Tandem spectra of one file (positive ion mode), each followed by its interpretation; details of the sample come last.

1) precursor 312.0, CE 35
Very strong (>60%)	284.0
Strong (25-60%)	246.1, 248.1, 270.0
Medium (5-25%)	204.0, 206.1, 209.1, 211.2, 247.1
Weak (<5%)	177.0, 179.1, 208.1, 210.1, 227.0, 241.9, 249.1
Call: Likely inorganic or metal-containing ion. A better scan would help confirm this. RT = 3312 s

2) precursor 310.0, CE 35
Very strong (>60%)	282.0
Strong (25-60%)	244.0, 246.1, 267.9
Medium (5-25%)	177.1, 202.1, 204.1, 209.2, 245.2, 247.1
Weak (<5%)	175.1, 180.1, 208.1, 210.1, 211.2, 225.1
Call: Likely inorganic or metal-containing ion. A better scan would help confirm this. RT = 3313 s

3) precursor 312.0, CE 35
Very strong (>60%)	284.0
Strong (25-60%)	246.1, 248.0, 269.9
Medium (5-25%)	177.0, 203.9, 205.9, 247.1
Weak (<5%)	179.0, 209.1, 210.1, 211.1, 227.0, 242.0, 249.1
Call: Likely inorganic or metal-containing ion. A better scan would help confirm this. RT = 3314 s

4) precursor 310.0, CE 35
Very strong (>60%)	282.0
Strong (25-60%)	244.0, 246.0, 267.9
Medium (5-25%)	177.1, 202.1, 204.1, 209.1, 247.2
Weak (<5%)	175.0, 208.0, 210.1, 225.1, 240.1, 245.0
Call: Likely inorganic or metal-containing ion. A better scan would help confirm this. RT = 3315 s

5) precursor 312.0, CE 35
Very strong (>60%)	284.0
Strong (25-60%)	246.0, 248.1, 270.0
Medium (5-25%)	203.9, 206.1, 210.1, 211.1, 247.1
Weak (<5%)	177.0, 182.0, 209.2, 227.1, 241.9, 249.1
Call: Likely inorganic or metal-containing ion. A better scan would help confirm this. RT = 3315 s

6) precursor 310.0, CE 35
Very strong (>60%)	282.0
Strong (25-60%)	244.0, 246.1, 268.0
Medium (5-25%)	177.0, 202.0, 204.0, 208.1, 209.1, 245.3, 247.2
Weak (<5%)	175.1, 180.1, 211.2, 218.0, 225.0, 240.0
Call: Likely inorganic or metal-containing ion. A better scan would help confirm this. RT = 3316 s

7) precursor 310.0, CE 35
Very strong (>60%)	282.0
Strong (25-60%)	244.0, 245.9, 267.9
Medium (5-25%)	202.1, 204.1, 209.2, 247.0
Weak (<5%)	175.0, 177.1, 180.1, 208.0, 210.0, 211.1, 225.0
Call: Likely inorganic or metal-containing ion. A better scan would help confirm this. RT = 3318 s

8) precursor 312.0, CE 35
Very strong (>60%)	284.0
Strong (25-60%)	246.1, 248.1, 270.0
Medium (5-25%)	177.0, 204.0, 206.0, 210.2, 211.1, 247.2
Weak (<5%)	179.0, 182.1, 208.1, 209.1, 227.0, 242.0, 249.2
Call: Likely inorganic or metal-containing ion. A better scan would help confirm this. RT = 3318 s

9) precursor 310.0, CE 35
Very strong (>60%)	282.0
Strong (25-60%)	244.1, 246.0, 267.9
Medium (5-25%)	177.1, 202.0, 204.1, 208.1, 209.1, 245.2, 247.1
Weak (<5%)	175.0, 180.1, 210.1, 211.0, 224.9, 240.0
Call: Likely inorganic or metal-containing ion. A better scan would help confirm this. RT = 3319 s

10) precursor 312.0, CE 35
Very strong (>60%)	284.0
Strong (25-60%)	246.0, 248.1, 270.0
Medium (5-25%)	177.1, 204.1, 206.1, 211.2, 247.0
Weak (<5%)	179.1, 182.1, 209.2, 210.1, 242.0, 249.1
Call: Likely inorganic or metal-containing ion. A better scan would help confirm this. RT = 3320 s

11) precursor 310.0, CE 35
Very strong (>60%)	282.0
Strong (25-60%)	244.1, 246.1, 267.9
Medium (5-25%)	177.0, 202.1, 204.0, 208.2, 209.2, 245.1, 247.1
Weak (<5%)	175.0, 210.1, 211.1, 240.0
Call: Likely inorganic or metal-containing ion. A better scan would help confirm this. RT = 3321 s

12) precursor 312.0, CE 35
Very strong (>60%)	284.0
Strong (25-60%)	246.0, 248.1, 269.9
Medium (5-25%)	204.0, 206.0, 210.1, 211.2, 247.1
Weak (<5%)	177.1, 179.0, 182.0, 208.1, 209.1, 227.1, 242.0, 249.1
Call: Likely inorganic or metal-containing ion. A better scan would help confirm this. RT = 3321 s

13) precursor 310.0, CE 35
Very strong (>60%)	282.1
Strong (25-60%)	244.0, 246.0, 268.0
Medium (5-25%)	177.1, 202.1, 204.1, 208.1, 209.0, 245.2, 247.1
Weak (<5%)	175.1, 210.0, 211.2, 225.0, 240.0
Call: Likely inorganic or metal-containing ion. A better scan would help confirm this. RT = 3322 s

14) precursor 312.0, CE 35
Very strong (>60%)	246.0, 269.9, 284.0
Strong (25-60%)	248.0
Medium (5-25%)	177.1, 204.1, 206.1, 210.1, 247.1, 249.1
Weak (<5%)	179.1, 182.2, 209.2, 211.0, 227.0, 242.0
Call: Likely inorganic or metal-containing ion. A better scan would help confirm this. RT = 3323 s

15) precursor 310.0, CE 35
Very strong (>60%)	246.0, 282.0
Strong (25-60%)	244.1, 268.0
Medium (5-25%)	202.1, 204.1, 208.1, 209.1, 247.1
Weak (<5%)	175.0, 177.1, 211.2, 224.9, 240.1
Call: Likely inorganic or metal-containing ion. A better scan would help confirm this. RT = 3324 s

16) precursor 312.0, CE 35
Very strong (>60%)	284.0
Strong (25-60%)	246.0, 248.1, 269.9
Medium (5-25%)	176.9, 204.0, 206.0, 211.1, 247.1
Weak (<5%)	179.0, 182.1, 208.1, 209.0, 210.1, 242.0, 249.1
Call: Likely inorganic or metal-containing ion. A better scan would help confirm this. RT = 3324 s

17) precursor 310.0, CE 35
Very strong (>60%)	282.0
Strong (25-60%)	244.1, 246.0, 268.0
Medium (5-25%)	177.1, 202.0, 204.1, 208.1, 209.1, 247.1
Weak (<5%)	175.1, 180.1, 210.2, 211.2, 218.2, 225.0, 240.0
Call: Likely inorganic or metal-containing ion. A better scan would help confirm this. RT = 3325 s

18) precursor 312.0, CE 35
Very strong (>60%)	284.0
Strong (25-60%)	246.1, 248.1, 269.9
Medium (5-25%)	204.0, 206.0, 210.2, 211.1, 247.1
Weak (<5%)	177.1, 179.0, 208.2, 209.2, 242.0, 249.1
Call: Likely inorganic or metal-containing ion. A better scan would help confirm this. RT = 3326 s

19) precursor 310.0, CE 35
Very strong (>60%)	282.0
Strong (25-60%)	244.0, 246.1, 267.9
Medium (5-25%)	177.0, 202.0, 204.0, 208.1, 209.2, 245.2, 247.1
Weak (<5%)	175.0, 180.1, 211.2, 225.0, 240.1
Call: Likely inorganic or metal-containing ion. A better scan would help confirm this. RT = 3327 s

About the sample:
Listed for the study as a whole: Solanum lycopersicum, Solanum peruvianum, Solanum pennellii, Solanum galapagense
MS platform: LTQ-FT (Thermo Fisher Scientific)
Sample metadata: tissue: fruit; organism: Solanum galapagense; cultivar: LA1408
Data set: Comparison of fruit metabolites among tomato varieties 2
